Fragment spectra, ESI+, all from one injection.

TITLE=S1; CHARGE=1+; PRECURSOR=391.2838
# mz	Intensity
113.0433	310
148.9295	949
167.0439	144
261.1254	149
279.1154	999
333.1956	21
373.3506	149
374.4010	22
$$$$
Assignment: Tentative composition C24H39O4+. This scan alone may not settle the call. Some main peaks are unassigned, so the spectrum may be mixed. RT = 68.3 min

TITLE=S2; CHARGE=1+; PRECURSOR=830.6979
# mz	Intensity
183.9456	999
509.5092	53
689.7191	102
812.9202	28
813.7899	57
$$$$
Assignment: Tentative composition C48H97NO7P+. This scan alone may not settle the call. Some main peaks are unassigned, so the spectrum may be mixed. RT = 69.0 min

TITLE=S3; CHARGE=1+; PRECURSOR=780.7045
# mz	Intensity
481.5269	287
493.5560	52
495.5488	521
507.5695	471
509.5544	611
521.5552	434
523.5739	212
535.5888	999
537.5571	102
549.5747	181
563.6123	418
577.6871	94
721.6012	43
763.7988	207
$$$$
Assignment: The ion is C48H94NO6+. This scan alone may not settle the call. RT = 69.1 min

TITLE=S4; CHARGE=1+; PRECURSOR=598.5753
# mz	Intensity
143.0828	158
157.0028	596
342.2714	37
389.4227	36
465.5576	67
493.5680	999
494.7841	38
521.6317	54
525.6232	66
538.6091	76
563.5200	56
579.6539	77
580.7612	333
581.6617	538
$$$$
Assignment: Tentative composition C37H76NO4+. RT = 67.8 min

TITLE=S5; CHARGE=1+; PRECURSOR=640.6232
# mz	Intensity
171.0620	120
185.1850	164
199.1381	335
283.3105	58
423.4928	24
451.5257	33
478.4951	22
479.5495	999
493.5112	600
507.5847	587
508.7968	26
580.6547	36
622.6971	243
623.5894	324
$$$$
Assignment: Tentative composition C40H82NO4+. RT = 69.5 min

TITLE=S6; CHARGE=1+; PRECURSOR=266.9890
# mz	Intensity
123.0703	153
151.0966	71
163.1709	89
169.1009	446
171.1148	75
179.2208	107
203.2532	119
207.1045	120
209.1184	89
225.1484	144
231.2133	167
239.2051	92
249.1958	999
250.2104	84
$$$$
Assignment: Likely inorganic or metal-containing ion. This scan alone may not settle the call. RT = 68.6 min

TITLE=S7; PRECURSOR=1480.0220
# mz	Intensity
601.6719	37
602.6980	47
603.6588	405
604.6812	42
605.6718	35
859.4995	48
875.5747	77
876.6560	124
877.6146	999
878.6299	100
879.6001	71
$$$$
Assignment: Tentative composition C81H150NaO17P2+. This scan alone may not settle the call. Some main peaks are unassigned, so the spectrum may be mixed. RT = 67.9 min

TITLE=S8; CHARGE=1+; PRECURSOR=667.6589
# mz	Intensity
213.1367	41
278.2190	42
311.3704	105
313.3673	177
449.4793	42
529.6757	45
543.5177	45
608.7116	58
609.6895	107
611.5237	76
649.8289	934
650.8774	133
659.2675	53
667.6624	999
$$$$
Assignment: Likely inorganic or metal-containing ion. RT = 69.3 min

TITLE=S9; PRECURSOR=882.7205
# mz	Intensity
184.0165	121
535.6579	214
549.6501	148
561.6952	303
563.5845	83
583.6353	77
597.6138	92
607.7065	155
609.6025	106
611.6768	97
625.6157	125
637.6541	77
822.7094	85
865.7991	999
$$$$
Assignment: Tentative composition C50H100NNaO7P+. The selected precursor is its M+2 isotope peak. RT = 69.3 min

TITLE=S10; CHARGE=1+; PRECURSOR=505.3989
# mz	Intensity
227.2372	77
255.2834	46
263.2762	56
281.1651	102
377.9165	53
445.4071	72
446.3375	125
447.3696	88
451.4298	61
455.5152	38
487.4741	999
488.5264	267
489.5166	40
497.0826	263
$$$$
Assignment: Tentative composition C30H53N2O4+. This scan alone may not settle the call. RT = 67.7 min

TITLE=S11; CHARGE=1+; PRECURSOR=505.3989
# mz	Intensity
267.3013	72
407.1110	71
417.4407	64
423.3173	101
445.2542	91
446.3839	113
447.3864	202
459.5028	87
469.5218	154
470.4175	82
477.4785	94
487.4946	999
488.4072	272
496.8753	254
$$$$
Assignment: Tentative composition C30H53N2O4+. This scan alone may not settle the call. RT = 69.2 min

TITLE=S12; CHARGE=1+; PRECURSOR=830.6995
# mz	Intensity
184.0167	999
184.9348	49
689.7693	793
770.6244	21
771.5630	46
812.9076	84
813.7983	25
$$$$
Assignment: Tentatively the lipid PC O-40:1 (C48H96NO7P, [M+H]+). This ion alone may not settle the call. RT = 68.0 min.
Annotated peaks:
184.0167 C7H7NO3P+

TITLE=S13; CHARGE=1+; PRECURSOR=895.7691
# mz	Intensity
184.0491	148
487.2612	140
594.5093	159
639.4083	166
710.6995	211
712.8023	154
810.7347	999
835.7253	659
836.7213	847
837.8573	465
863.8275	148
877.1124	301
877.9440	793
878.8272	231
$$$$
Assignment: Tentative composition C53H103N2O8+. This ion alone may not settle the call. RT = 68.1 min

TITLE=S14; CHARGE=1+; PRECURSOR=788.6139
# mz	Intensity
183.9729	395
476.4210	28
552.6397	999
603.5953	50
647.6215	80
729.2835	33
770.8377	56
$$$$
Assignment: Tentative composition C44H87NO8P+. This scan alone may not settle the call. RT = 68.5 min

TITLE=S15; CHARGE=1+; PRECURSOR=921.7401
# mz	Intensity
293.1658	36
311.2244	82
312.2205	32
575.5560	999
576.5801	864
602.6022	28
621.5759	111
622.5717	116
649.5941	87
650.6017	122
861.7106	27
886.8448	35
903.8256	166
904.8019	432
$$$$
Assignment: Tentative composition C52H103N2NaO7P+. This ion alone may not settle the call. RT = 69.3 min

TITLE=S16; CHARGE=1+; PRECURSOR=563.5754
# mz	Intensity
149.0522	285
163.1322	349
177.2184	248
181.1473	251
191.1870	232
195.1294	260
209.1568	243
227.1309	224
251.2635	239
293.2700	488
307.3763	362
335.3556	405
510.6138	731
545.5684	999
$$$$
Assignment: Tentative composition C38H75O2+. RT = 68.8 min

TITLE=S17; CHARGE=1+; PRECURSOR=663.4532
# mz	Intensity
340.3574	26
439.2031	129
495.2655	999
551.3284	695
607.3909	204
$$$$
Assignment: Likely Tris(2,4-di-tert-butylphenyl)phosphate, CC(C)(C)c1ccc(OP(=O)(Oc2ccc(C(C)(C)C)cc2C(C)(C)C)Oc2ccc(C(C)(C)C)cc2C(C)(C)C)c(C(C)(C)C)c1 or a close isomer (C42H63O4P, [M+H]+). RT = 68.8 min.
Annotated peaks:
607.3909 C38H56O4P+ loss of C4H8
551.3284 C34H48O4P+ loss of C8H16
495.2655 C30H40O4P+ loss of C12H24
439.2031 C26H32O4P+
Ranked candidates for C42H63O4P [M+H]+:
Tris(2,4-di-tert-butylphenyl)phosphate, CC(C)(C)c1ccc(OP(=O)(Oc2ccc(C(C)(C)C)cc2C(C)(C)C)Oc2ccc(C(C)(C)C)cc2C(C)(C)C)c(C(C)(C)C)c1 (0.40)
tris(3,5-ditert-butylphenyl) phosphate, CC(C)(C)c1cc(OP(=O)(Oc2cc(C(C)(C)C)cc(C(C)(C)C)c2)Oc2cc(C(C)(C)C)cc(C(C)(C)C)c2)cc(C(C)(C)C)c1 (0.04)
something else (0.56)

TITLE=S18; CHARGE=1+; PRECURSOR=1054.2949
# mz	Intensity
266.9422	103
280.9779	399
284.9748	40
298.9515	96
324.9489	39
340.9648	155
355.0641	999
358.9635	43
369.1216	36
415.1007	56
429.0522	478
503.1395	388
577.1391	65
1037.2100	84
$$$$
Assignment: Likely siloxane background ion. This scan alone may not settle the call. RT = 68.3 min

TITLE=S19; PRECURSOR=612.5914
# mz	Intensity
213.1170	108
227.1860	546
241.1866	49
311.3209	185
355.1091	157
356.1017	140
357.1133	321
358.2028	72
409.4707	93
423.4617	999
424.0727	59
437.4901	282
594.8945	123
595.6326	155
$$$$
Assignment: Tentative composition C38H78NO4+. RT = 68.0 min

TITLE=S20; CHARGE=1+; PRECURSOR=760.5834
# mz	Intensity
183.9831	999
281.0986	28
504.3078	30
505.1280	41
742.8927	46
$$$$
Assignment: The ion is C42H83NO8P+. This scan alone may not settle the call. Some main peaks are unassigned, so the spectrum may be mixed. RT = 68.6 min

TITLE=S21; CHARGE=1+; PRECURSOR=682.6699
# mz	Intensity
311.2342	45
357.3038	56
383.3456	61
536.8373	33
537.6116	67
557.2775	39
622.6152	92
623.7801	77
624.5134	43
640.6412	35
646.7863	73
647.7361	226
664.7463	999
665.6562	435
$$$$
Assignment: Tentative composition C43H88NO4+. RT = 68.5 min

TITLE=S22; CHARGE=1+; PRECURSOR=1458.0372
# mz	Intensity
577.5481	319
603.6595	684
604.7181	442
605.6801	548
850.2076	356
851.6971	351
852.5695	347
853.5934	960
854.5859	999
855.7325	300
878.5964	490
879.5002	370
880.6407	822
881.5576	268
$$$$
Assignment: Tentative composition C81H151O17P2+. This ion alone may not settle the call. Some main peaks are unassigned, so the spectrum may be mixed. RT = 67.8 min

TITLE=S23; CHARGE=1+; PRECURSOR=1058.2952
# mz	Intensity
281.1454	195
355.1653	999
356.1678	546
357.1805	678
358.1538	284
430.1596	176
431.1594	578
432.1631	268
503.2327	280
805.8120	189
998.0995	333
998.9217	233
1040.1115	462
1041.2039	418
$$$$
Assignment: Likely siloxane background ion. This scan alone may not settle the call. RT = 68.5 min

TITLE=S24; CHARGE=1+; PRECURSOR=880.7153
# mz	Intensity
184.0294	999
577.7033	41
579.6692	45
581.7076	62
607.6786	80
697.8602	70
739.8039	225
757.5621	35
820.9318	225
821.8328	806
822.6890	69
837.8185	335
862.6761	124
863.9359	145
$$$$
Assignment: Tentative composition C50H100NNaO7P+. This ion alone may not settle the call. RT = 67.7 min

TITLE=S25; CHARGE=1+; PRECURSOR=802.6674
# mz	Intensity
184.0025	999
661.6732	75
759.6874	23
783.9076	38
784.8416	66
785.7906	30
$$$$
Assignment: Tentative composition C46H93NO7P+. This scan alone may not settle the call. RT = 67.9 min

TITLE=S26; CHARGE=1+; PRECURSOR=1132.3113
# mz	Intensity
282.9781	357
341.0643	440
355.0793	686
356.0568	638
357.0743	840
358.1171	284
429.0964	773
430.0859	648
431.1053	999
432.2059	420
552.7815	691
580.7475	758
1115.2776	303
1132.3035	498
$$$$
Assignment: Likely siloxane background ion. This scan alone may not settle the call. RT = 69.0 min

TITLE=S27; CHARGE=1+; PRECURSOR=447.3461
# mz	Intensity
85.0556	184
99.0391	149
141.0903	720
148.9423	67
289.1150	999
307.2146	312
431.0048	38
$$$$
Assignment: Tentative composition C28H47O4+. Some main peaks are unassigned, so the spectrum may be mixed. RT = 67.9 min

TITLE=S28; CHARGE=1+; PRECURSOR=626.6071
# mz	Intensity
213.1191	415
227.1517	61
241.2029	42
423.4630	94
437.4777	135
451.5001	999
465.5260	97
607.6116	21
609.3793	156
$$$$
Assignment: Tentative composition C39H80NO4+. This scan alone may not settle the call. RT = 68.7 min

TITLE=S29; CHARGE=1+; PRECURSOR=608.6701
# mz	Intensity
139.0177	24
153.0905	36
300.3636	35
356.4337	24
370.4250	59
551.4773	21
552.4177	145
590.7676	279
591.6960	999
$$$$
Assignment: Tentative composition C41H86NO+. This scan alone may not settle the call. RT = 69.1 min

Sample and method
Organism: Homo sapiens
Acquired on: LTQ Orbitrap Velos
Study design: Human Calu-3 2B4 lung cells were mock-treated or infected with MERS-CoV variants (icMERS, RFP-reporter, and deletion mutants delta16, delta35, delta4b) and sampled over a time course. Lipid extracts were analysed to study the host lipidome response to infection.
Method: lipidomics, positive mode
Treatment: MERS-CoV expressing RFP infection
Time: 3 hours
Material: Calu-3 2B4 cells
Dataset: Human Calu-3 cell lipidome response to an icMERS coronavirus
